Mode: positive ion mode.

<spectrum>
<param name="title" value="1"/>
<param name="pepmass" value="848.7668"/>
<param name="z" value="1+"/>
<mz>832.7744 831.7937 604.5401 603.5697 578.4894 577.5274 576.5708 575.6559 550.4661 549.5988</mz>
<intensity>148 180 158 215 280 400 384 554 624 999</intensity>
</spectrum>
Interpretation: Composition C53H102NO6+; not identified further. RT = 27.4 min

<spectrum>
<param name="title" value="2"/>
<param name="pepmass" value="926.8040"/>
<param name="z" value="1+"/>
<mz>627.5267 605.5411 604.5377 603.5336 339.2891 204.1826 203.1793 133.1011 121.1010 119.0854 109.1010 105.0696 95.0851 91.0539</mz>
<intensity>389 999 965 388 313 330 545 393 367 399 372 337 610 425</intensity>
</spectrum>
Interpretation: Ion formula probably C59H106NO6+. Class: Glycerolipids. What was isolated is the M+2 isotope of that ion. (p = 0.85). RT = 27.5 min

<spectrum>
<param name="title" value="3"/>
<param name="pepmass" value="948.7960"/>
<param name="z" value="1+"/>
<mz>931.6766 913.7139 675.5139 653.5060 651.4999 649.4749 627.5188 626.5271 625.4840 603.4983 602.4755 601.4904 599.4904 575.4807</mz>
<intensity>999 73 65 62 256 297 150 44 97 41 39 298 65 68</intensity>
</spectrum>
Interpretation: Ion formula probably C61H106NO6+. A better scan would help confirm this. RT = 27.0 min

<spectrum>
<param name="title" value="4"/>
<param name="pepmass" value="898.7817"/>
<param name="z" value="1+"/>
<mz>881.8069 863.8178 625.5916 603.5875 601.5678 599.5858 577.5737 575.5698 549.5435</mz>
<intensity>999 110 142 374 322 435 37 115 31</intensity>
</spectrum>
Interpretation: Ion formula probably C57H104NO6+. RT = 27.3 min

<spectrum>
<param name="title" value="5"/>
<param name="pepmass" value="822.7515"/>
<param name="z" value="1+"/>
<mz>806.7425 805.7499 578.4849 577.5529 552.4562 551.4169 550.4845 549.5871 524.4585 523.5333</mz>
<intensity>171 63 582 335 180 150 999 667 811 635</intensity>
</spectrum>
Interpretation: Ion formula probably C51H100NO6+. RT = 27.4 min

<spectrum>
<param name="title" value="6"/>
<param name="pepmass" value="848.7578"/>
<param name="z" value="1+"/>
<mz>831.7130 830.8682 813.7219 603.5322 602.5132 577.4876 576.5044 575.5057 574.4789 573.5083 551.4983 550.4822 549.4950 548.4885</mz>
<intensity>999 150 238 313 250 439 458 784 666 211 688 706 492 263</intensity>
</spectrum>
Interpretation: Ion formula probably C53H100NO6+. What was isolated is the M+2 isotope of that ion. RT = 27.1 min

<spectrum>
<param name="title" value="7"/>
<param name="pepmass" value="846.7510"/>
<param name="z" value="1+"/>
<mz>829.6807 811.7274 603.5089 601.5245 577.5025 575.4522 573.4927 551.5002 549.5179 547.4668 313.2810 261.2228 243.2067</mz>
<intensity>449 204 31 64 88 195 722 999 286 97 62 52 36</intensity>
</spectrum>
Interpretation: Composition C53H100NO6+; not identified further. RT = 27.3 min

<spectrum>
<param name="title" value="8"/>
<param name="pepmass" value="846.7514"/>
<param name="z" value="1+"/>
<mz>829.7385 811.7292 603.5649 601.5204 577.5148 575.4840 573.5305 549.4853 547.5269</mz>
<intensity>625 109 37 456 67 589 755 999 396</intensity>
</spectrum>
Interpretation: Ion formula probably C53H100NO6+. (p = 0.64). RT = 27.1 min.
Peak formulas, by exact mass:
549.4853 = C35H65O4+
601.5204 = C39H69O4+

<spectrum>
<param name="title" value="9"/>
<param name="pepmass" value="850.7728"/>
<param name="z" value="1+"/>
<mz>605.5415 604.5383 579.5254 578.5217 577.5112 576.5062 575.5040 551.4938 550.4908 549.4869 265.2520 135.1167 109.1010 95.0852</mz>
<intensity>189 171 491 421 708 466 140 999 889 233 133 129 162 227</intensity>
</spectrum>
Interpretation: Ion formula probably C53H102NO6+. What was isolated is the M+2 isotope of that ion. RT = 27.5 min

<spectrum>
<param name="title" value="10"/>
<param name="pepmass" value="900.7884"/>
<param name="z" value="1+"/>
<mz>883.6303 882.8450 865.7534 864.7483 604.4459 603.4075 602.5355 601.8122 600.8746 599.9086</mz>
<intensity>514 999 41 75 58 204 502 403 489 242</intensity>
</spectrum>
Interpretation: Ion formula probably C57H104NO6+. What was isolated is the M+2 isotope of that ion. RT = 27.1 min

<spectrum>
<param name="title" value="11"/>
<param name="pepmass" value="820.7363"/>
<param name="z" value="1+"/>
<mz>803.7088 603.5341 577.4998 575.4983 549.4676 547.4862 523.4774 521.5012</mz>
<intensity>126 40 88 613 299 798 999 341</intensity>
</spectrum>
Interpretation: Composition C51H98NO6+; not identified further. RT = 27.1 min

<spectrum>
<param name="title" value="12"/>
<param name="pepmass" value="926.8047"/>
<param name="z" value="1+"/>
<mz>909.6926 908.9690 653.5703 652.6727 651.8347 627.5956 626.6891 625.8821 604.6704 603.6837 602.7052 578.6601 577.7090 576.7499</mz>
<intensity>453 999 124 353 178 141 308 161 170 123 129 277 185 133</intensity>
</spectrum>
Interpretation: Ion formula probably C59H106NO6+. What was isolated is the M+2 isotope of that ion. RT = 27.3 min

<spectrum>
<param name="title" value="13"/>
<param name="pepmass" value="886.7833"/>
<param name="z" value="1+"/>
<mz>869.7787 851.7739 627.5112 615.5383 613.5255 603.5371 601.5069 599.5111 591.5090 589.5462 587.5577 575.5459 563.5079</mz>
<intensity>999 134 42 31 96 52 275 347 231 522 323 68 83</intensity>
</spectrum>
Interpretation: Composition C56H104NO6+; not identified further. RT = 27.4 min

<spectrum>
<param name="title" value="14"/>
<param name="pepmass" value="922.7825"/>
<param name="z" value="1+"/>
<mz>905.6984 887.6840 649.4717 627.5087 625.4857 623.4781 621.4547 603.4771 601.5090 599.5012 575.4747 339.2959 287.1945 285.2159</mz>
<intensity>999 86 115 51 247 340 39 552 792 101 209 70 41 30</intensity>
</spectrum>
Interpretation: Composition C59H104NO6+; not identified further. Much of the strong signal is not assigned to this ion. RT = 27.1 min

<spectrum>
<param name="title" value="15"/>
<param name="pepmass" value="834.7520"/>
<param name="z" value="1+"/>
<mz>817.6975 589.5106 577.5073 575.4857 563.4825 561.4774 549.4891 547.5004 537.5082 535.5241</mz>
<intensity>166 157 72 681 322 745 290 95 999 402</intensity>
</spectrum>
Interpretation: Composition C52H100NO6+; not identified further. RT = 27.3 min

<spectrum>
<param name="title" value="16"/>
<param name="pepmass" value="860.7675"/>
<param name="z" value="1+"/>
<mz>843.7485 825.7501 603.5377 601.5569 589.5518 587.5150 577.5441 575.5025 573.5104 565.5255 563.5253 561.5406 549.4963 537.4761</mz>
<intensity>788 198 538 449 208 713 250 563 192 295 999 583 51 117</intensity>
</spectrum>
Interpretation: Composition C54H102NO6+; not identified further. RT = 27.5 min

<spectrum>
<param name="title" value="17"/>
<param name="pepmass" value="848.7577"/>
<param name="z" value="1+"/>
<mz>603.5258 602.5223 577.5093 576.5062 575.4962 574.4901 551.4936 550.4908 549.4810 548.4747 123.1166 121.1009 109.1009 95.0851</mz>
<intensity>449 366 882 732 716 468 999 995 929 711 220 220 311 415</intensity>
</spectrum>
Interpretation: Composition C53H100NO6+; not identified further. What was isolated is the M+2 isotope of that ion. RT = 27.0 min

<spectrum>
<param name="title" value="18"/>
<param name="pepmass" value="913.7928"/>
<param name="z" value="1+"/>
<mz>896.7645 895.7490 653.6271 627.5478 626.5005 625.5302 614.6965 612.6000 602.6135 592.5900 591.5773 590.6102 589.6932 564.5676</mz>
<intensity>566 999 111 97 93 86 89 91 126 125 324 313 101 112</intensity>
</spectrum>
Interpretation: Composition C57H105N2O6+; not identified further. This ion alone may not settle the call. RT = 27.1 min

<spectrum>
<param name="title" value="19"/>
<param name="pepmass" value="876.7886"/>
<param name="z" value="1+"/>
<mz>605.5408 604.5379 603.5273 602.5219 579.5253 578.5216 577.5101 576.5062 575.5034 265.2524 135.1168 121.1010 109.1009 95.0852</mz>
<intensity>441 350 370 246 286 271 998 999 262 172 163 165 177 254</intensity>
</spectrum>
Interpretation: Ion formula probably C55H104NO6+. What was isolated is the M+2 isotope of that ion. RT = 27.5 min

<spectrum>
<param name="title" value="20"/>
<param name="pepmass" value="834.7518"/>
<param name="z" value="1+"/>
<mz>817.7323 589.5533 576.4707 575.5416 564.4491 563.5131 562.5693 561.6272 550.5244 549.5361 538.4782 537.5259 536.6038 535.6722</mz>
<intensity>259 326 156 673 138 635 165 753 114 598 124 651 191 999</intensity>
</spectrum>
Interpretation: Ion formula probably C52H100NO6+. RT = 27.2 min

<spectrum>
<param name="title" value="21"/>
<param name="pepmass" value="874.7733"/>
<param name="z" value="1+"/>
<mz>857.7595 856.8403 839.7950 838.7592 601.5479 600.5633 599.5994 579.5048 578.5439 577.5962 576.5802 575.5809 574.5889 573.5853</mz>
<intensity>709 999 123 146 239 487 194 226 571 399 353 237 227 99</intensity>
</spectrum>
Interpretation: Ion formula probably C55H102NO6+. What was isolated is the M+2 isotope of that ion. RT = 27.2 min

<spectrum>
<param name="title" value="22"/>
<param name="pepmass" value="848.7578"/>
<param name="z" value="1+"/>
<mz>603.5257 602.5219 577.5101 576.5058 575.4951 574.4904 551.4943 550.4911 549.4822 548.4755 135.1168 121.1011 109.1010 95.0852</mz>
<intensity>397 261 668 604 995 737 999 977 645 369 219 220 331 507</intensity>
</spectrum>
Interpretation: Composition C53H100NO6+; not identified further. What was isolated is the M+2 isotope of that ion. RT = 27.1 min

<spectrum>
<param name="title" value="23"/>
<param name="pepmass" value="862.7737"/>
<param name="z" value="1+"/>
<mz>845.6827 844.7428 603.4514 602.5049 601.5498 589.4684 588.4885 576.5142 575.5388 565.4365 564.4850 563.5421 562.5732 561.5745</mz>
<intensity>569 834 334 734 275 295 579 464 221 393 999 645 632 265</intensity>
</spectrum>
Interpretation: Composition C54H102NO6+; not identified further. What was isolated is the M+2 isotope of that ion. RT = 27.3 min

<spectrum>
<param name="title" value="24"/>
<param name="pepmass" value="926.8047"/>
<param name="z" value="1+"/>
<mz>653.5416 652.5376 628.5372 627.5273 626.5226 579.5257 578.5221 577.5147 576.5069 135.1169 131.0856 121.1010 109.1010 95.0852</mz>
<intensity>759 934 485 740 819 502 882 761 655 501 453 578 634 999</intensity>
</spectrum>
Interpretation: Ion formula probably C59H106NO6+. RT = 27.3 min

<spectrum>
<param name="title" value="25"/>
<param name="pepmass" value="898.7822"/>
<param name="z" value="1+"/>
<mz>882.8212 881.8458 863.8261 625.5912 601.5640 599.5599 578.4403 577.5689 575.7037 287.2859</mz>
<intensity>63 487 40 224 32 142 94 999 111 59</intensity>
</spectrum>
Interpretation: C57H104NO6+; most likely C57H100O6 as [M+NH4]+. No structure assigned. Class: Glycerolipids. (p = 0.85). RT = 27.4 min.
Peak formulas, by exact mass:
577.5689 = C42H73+
578.4403 = C34H60NO6+
599.5599 = C37H75O5+
625.5912 = C43H77O2+

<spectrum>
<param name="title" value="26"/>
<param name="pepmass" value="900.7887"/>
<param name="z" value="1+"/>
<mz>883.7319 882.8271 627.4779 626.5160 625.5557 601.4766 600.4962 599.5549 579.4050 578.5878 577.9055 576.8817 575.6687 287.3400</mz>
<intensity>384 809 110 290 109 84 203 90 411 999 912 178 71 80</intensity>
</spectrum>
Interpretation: Ion formula probably C57H104NO6+. What was isolated is the M+2 isotope of that ion. RT = 27.4 min

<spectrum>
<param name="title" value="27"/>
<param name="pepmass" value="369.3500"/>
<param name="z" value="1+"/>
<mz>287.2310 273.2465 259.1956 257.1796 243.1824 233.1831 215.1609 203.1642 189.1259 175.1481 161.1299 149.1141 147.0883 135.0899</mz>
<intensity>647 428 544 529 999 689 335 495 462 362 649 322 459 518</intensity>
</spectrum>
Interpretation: Composition C27H45+; not identified further. A better scan would help confirm this. Much of the strong signal is not assigned to this ion. RT = 27.5 min

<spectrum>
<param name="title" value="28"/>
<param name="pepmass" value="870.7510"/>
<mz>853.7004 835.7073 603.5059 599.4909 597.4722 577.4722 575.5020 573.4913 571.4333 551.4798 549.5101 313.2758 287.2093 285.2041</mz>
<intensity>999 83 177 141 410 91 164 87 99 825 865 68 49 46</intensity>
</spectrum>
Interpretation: Composition C55H100NO6+; not identified further. Class: Glycerolipids. (p = 1.00). RT = 27.0 min.
Peak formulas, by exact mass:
551.4798 = C38H63O2+
571.4333 = C36H59O5+
575.5020 = C37H67O4+
599.4909 = C38H65NO4+•

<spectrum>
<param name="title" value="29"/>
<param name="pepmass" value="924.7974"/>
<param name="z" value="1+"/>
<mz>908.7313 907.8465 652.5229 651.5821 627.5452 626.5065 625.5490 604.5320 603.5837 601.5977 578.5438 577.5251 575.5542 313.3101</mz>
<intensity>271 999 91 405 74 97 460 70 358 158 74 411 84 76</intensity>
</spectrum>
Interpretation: Ion formula probably C59H106NO6+. RT = 27.4 min

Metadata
Species: Homo sapiens
Material: plasma
Extract: modified Folch chloroform/methanol
Method: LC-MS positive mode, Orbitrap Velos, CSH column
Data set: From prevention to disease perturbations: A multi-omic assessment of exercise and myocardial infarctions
